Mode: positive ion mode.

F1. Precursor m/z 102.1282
(55.0550,13) C4H7+
(56.0502,5)
(56.9655,18)
(57.0342,4)
(57.0706,21) C4H9+
(58.0659,100) C3H8N+
(59.0499,5)
(60.0451,16)
(70.0132,8)
(72.0813,3)
(74.0606,4)
(74.0970,12) C4H12N+
(79.0185,9)
(84.0814,6)
(85.0289,13)
(87.0683,3)
(89.0024,11)
(100.0762,8)
(102.1281,75) C6H16N+ precursor
Interpretation: C6H16N+; most likely C6H15N as [M+H]+. No structure assigned. (p = 0.90). Elutes at 0.6 min.

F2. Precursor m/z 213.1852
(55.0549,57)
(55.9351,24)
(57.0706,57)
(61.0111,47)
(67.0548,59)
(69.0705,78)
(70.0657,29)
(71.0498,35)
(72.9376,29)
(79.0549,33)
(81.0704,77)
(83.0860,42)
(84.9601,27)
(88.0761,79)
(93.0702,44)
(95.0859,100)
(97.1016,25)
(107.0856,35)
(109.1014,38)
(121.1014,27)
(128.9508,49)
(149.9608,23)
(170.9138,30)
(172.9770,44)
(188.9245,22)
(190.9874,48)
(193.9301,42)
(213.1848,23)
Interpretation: Fragments with one fitting formula: 109.1014 C8H13+, 97.1016 C7H13+, 95.0859 C7H11+, 83.0860 C6H11+, 81.0704 C6H9+, 71.0498 C4H7O+, 67.0548 C5H7+. No formula scored well. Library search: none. Elutes at 0.6 min.

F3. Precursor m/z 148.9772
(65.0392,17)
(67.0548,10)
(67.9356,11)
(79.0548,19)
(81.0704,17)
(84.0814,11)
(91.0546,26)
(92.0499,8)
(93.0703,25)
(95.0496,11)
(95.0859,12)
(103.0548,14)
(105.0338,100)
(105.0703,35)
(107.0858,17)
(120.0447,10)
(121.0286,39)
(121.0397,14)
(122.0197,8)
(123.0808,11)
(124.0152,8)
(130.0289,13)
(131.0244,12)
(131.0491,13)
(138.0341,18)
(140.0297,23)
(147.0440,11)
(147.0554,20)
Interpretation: No formula scored well. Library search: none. Elutes at 0.6 min.

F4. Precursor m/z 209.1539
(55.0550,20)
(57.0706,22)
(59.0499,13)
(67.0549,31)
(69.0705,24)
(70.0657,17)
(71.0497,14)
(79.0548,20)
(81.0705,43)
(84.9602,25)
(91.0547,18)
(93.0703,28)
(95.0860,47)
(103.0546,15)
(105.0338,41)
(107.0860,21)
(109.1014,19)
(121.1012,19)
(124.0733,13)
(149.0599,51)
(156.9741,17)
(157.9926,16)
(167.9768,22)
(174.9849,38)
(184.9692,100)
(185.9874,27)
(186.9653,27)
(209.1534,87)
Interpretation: Fragments with one fitting formula: 121.1012 C9H13+, 109.1014 C8H13+, 107.0860 C8H11+, 95.0860 C7H11+, 93.0703 C7H9+, 91.0547 C7H7+, 81.0705 C6H9+, 79.0548 C6H7+, 71.0497 C4H7O+. Often a marker: 91.0547 (benzyl or tropylium); isomers are possible. No formula scored well. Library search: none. Elutes at 0.6 min.

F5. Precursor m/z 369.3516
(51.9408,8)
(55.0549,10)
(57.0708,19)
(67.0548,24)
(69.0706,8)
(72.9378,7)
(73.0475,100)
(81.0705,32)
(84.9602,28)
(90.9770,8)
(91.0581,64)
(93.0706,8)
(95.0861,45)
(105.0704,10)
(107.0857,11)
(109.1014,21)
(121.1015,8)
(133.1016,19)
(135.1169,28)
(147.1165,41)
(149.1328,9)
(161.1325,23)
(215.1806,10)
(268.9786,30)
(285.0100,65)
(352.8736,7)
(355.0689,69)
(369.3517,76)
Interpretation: Composition C27H45+; not identified further. Much of the strong signal is not assigned to this ion. Elutes at 0.6 min.

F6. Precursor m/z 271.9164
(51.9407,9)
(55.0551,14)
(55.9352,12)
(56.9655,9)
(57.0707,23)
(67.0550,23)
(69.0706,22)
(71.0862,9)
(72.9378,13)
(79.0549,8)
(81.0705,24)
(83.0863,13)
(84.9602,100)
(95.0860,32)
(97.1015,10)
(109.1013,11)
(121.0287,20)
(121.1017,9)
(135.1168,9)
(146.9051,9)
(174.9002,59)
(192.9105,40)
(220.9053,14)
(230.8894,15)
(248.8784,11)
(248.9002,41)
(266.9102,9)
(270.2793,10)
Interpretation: Reads as inorganic or metal-containing ion. (p = 0.80). Elutes at 0.6 min.

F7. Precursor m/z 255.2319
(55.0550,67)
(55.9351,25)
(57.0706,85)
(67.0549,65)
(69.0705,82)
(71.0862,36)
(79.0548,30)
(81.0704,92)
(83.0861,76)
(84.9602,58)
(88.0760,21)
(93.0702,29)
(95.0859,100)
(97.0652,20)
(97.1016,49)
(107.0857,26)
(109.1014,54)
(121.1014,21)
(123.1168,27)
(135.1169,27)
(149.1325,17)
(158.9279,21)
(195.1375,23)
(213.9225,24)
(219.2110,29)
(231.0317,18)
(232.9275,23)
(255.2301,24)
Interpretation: Neutral losses: 2 H2O to 219.2110. Fragments with one fitting formula: 123.1168 C9H15+, 109.1014 C8H13+, 97.1016 C7H13+, 97.0652 C6H9O+, 95.0859 C7H11+, 83.0861 C6H11+, 81.0704 C6H9+. No formula scored well. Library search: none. Elutes at 0.6 min.

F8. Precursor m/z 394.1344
(57.0706,14) C4H9+
(60.0451,5) C2H6NO+
(70.9793,5)
(71.0861,18) C5H11+
(84.9601,14)
(98.9758,3)
(121.0284,4)
(134.0603,3)
(140.0019,9)
(149.0234,100) C8H5O3+
(150.0267,58)
(150.0550,11) C8H8NO2+
(151.0281,4)
(151.0393,11) C8H7O3+
(158.0118,4)
(167.0336,8) C8H7O4+
(168.0362,4)
(178.0501,4) C9H8NO3+
(179.0342,22) C9H7O4+
(196.0606,10) C9H10NO4+
(238.0709,5)
(316.1008,16)
(336.0634,5)
(358.1149,3)
(376.1230,15) C15H22NO10+
Interpretation: C15H24NO11+; most likely C15H23NO11 as [M+H]+. No structure assigned. (p = 0.83). Elutes at 0.6 min.
Candidates for C15H23NO11 [M+H]+, with the chance of each: CC(=O)NC1C(O)CC(O)(C(=O)O)OC1C(OC(C)=O)C(O)COC(C)=O, p=0.10 | CC(=O)NC(C(O)CC(=O)C(=O)O)C(O)C(OC(C)=O)C(O)COC(C)=O, p=0.04 | CC(=O)NC1C(O)CC(O)(C(=O)O)OC1C(O)C(COC(C)=O)OC(C)=O, p=0.04 | other, p=0.82

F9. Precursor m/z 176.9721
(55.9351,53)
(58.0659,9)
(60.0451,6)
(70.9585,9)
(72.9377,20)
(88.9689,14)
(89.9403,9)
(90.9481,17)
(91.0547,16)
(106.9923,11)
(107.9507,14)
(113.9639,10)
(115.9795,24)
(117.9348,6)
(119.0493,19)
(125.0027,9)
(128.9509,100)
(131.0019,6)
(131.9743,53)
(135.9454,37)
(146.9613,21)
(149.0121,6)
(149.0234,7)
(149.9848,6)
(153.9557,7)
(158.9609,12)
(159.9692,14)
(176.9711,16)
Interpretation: Reads as inorganic or metal-containing ion. (p = 0.80). Elutes at 0.6 min.

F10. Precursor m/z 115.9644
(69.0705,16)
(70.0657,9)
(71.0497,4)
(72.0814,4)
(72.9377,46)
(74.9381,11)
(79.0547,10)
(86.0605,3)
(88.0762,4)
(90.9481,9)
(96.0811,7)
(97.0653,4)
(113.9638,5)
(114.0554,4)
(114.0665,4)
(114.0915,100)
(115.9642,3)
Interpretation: No formula scored well. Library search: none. Elutes at 0.6 min.

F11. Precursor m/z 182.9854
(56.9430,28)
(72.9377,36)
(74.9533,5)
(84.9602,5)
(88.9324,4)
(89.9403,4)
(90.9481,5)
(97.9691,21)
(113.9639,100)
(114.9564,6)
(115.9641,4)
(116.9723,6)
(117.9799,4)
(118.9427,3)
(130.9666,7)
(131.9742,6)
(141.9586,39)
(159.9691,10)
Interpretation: Reads as inorganic or metal-containing ion. (p = 0.80). Elutes at 0.6 min.

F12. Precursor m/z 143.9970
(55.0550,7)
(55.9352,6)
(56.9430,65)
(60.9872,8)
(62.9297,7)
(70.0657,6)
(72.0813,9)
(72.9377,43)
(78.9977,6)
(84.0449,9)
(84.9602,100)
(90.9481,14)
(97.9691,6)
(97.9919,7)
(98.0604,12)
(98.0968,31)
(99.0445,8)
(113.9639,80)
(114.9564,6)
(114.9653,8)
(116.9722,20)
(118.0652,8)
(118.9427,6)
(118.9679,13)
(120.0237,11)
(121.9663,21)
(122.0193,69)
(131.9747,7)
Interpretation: Reads as inorganic or metal-containing ion. (p = 0.80). Elutes at 0.6 min.

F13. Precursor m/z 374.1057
(57.0705,4) C4H9+
(60.0448,4) C2H6NO+
(70.0012,18)
(73.0474,23)
(81.0341,4) C5H5O+
(84.9601,17)
(90.9770,8)
(91.0577,15)
(95.0855,6) C7H11+
(107.0858,5) C8H11+
(136.0395,6) C7H6NO2+
(151.0390,5) C8H7O3+
(152.0565,6)
(176.8422,4)
(178.0502,6) C9H8NO3+
(179.0331,4) C9H7O4+
(182.0444,7) C8H8NO4+
(196.0596,8)
(208.8836,5)
(270.0948,5) C10H17NNaO6+
(285.0098,5)
(287.0077,15)
(296.0736,19) C11H15NNaO7+
(314.0840,14) C11H17NNaO8+
(316.1026,8) C13H18NO8+
(356.0956,71) C13H19NNaO9+
(357.0664,7)
(374.1043,100) C13H21NNaO10+ precursor
Interpretation: Best ion formula, uncertain: C13H21NNaO10+. (p = 0.61). Elutes at 0.6 min.
Candidates for C13H21NO10 [M+Na]+, with the chance of each: N-Acetyl-9-O-acetylneuraminic acid, CC(=O)NC1C(O)CC(O)(C(=O)O)OC1C(O)C(O)COC(C)=O, p=0.12 | 7-O-Acetyl-N-acetylneuraminic acid, CC(=O)NC1C(O)CC(O)(C(=O)O)OC1C(OC(C)=O)C(O)CO, p=0.09 | CC(=O)NC1C(OC(C)=O)CC(O)(C(=O)O)OC1C(O)C(O)CO, p=0.05 | other, p=0.74

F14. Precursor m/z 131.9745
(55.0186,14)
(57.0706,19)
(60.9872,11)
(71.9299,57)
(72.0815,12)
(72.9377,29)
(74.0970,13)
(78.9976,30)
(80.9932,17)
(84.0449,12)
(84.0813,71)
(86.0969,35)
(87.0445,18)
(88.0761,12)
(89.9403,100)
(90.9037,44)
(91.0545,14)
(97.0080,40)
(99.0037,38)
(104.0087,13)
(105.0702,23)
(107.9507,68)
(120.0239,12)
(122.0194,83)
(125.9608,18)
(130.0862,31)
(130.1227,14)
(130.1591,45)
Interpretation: No formula scored well. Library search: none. Elutes at 0.6 min.

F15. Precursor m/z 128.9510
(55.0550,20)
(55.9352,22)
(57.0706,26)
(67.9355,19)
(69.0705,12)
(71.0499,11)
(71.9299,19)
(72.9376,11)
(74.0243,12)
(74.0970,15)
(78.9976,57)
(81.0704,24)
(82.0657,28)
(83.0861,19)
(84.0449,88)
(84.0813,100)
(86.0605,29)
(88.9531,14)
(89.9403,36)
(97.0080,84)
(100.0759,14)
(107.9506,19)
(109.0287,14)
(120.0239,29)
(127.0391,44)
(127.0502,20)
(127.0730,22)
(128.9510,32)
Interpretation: No formula scored well. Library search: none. Elutes at 0.6 min.

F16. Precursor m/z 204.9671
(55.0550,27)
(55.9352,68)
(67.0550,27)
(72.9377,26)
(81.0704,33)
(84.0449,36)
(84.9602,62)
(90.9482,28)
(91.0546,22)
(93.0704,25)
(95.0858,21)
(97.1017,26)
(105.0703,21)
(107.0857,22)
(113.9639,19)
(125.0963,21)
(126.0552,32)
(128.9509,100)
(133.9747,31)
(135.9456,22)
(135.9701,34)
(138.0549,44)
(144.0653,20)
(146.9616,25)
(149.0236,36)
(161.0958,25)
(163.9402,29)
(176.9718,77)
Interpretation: Probably not a sample metabolite as such: iron adduct ion, FeC4H7NO5+. (p = 0.94). Elutes at 0.6 min.

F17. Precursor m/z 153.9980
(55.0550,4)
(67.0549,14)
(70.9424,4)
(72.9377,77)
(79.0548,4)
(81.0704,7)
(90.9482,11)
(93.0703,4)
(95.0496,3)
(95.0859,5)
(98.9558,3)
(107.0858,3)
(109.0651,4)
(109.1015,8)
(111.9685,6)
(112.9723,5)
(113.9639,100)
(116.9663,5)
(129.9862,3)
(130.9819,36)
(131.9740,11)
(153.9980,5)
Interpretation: Reads as inorganic or metal-containing ion. This scan alone may not settle the call. (p = 0.78). Elutes at 0.7 min.

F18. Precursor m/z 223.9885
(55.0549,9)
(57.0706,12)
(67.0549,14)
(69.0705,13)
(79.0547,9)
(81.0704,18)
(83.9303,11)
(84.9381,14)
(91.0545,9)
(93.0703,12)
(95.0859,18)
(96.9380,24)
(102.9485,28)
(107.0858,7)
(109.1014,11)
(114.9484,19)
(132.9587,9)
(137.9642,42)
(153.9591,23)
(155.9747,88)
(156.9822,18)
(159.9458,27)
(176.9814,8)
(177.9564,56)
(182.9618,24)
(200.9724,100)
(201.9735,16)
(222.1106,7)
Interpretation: Reads as inorganic or metal-containing ion. (p = 0.80). Elutes at 0.6 min.

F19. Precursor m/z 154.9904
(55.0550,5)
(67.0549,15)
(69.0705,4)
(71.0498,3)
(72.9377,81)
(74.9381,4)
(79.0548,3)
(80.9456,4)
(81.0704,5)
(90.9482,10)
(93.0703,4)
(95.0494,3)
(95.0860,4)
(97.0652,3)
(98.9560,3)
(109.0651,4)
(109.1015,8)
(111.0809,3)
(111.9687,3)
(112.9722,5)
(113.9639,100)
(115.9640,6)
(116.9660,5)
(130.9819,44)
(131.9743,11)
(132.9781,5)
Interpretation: Probably not a sample metabolite as such: iron adduct ion, FeC4H7N2O+. (p = 0.94). Elutes at 0.6 min.

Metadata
Species: Mus musculus
Mass spectrometer: Q Exactive
Study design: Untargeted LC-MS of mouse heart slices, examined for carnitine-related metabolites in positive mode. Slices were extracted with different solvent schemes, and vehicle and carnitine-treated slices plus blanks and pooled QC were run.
This injection: method: C8 column, positive mode, Q Exactive; run type: standard
Project: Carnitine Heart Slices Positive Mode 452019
